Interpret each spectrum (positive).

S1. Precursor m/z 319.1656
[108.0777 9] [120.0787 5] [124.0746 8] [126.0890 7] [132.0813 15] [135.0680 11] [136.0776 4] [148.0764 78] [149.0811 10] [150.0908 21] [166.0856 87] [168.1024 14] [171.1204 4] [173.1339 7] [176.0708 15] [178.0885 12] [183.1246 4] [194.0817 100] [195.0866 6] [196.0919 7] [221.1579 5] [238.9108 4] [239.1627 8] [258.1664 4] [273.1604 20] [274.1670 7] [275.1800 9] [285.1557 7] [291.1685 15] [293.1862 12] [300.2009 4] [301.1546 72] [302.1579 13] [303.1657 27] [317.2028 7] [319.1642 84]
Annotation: Precursor loses H2O to 301.1546, CO to 291.1685. Ion formula C17H23N2O4+; adduct and structure open. This scan alone may not settle the call. tR 3.8 min.

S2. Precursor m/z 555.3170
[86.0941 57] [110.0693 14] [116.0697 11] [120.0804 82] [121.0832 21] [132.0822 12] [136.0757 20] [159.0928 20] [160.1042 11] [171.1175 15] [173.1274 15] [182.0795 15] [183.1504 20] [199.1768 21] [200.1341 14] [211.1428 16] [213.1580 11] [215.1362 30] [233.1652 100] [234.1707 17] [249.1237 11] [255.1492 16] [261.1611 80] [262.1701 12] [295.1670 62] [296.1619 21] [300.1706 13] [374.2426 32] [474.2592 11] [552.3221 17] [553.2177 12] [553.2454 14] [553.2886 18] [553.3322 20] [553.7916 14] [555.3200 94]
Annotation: By mass alone: 136.0757 C8H10NO+, 120.0804 C8H10N+, 116.0697 C5H10NO2+. tR 3.8 min.

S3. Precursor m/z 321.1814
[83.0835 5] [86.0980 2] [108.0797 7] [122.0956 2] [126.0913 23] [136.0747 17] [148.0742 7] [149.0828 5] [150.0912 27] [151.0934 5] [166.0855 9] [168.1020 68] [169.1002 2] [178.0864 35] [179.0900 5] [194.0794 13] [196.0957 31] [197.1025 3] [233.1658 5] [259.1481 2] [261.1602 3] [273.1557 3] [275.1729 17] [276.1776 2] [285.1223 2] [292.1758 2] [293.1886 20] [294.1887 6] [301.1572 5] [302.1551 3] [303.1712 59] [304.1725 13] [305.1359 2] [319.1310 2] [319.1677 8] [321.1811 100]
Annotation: C17H25N2O4+; most likely C17H24N2O4 as [M+H]+. No structure assigned. tR 3.9 min.

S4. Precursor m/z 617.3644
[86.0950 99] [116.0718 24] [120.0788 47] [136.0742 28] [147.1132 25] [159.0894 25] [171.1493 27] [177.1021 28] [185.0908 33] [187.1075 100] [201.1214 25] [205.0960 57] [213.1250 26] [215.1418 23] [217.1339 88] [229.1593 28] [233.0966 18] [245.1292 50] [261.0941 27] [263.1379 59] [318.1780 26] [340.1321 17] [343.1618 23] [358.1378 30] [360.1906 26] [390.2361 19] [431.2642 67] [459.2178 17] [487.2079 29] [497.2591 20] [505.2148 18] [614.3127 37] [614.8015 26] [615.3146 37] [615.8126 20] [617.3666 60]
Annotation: C31H49N6O7+; most likely C31H48N6O7 as [M+H]+. No structure assigned. Likely class: Polypeptides. This scan alone may not settle the call. tR 3.9 min.

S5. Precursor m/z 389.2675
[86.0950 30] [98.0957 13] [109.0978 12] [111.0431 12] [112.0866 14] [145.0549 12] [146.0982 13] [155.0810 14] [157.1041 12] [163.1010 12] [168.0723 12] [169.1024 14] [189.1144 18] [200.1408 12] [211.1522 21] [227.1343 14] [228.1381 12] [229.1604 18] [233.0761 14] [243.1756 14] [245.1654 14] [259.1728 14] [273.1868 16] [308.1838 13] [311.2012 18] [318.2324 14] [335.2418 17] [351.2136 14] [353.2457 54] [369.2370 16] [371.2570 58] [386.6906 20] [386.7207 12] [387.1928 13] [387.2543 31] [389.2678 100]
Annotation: Precursor loses 2 H2O to 353.2457. By mass alone: 155.0810 C7H11N2O2+, 112.0866 C5H10N3+, 98.0957 C6H12N+. tR 3.9 min.

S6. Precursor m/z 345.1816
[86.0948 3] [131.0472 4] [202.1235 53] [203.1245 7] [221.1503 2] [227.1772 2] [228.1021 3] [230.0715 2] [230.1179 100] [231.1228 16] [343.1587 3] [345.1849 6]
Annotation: C19H25N2O4+; most likely C19H24N2O4 as [M+H]+. No structure assigned. This scan alone may not settle the call. tR 4.0 min.

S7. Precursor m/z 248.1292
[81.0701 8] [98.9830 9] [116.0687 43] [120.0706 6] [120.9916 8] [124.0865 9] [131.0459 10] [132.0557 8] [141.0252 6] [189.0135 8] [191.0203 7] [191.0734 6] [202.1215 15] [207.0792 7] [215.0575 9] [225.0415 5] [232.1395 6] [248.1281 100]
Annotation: Precursor loses CH2O2 to 202.1215. Ion formula C14H18NO3+; adduct and structure open. This scan alone may not settle the call. tR 4.0 min.

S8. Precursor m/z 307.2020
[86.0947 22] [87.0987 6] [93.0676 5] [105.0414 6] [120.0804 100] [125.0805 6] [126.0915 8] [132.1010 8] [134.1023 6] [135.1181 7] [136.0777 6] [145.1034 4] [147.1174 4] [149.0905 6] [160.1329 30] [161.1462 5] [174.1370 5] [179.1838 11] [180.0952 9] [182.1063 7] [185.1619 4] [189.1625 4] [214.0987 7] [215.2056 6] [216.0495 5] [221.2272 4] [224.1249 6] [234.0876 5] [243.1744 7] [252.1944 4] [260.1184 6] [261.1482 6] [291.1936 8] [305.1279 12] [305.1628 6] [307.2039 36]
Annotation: C17H27N2O3+; most likely C17H26N2O3 as [M+H]+. No structure assigned. Likely class: Carboxylic acids and derivatives. tR 4.0 min.
Structure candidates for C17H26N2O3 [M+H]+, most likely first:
11% CCOC(=O)C(NC(=O)C(N)Cc1ccccc1)C(C)CC (in silico)
3% CC(=O)C(CC(C)C)NC(=O)C(O)C(N)Cc1ccccc1
86% none of these

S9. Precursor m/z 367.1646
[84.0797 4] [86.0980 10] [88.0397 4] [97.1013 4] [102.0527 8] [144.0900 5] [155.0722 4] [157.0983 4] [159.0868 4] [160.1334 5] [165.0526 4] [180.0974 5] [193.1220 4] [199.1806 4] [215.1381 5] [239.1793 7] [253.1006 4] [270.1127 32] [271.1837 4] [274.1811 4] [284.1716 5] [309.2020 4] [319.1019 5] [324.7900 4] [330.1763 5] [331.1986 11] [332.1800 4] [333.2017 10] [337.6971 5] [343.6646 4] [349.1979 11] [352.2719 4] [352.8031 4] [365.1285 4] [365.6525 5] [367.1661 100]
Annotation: By mass alone: 160.1334 C8H18NO2+, 97.1013 C7H13+, 88.0397 C3H6NO2+. tR 4.0 min.

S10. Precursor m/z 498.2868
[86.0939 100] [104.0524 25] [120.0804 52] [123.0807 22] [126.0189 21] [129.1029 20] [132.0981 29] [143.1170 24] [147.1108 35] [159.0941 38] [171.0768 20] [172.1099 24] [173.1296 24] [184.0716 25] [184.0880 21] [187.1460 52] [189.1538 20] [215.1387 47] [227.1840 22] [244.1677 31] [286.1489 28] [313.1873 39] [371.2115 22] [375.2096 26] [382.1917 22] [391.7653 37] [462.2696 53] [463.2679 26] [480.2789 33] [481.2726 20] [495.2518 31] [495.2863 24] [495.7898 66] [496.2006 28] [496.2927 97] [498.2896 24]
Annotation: Ion formula C26H44NO6S+; adduct and structure open. This scan alone may not settle the call. tR 4.0 min.

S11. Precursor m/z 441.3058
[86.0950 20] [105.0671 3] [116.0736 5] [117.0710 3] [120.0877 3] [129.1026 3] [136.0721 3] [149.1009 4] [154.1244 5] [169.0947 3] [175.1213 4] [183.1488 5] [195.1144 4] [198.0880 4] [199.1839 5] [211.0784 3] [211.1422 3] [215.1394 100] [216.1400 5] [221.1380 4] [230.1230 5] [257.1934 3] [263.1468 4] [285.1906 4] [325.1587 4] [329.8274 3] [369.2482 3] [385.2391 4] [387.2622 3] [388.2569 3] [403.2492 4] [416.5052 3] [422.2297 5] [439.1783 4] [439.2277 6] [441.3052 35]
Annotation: Tentative composition C22H41N4O5+. This scan alone may not settle the call. tR 4.0 min.

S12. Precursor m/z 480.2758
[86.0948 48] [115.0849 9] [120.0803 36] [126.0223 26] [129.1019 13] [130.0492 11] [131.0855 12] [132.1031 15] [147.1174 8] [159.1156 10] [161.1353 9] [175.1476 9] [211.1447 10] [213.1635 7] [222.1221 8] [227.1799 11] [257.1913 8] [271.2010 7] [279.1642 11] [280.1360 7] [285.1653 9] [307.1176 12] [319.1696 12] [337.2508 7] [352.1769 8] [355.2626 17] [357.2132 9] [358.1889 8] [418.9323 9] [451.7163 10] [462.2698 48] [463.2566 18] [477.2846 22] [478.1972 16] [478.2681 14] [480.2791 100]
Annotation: By mass alone: 159.1156 C12H15+, 131.0855 C10H11+, 130.0492 C5H8NO3+, 129.1019 C6H13N2O+, 120.0803 C8H10N+. tR 4.0 min.

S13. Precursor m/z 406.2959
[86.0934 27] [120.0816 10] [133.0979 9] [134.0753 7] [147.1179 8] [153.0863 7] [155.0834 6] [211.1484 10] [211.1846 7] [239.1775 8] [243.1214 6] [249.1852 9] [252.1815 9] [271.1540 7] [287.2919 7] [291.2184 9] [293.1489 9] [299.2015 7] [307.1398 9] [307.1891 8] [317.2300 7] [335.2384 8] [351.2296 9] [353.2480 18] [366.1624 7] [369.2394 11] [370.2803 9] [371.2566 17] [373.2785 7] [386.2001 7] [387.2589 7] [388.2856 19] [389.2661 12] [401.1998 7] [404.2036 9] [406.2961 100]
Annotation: Precursor loses NH3 to 389.2661, H2O + NH3 to 371.2566. Tentative composition C24H40NO4+. tR 4.1 min.

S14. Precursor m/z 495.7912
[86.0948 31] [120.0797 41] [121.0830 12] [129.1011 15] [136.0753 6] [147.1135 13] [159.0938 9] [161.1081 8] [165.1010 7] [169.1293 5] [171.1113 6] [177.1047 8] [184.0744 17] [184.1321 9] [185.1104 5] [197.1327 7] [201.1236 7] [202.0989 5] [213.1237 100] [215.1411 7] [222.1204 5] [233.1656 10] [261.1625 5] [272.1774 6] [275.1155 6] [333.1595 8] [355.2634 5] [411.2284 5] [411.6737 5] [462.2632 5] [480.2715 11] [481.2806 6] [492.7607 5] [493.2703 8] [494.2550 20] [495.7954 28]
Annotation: By mass alone: 136.0753 C8H10NO+, 120.0797 C8H10N+. tR 4.1 min.

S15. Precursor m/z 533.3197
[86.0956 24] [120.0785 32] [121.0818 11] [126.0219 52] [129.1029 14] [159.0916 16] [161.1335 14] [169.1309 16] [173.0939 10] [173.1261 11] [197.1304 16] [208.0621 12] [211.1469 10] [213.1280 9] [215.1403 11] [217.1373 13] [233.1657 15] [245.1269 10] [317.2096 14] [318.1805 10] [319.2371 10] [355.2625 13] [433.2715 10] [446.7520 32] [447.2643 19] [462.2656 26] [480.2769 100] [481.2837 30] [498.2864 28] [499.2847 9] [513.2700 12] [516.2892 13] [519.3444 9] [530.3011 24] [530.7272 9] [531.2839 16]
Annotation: Precursor loses NH3 to 516.2892. By mass alone: 159.0916 C10H11N2+, 86.0956 C5H12N+. tR 4.1 min.

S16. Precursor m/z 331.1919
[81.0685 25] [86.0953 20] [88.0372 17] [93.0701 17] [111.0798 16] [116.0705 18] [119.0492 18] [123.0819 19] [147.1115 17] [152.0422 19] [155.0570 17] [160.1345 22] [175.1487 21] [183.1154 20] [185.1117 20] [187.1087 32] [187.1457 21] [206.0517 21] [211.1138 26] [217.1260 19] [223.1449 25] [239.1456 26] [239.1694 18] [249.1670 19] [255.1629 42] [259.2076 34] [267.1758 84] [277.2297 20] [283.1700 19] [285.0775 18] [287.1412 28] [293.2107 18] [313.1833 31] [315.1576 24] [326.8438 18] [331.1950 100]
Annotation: By mass alone: 116.0705 C5H10NO2+, 93.0701 C7H9+. tR 4.1 min.

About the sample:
Sample origin: Mus musculus
Acquired on: maXis
Study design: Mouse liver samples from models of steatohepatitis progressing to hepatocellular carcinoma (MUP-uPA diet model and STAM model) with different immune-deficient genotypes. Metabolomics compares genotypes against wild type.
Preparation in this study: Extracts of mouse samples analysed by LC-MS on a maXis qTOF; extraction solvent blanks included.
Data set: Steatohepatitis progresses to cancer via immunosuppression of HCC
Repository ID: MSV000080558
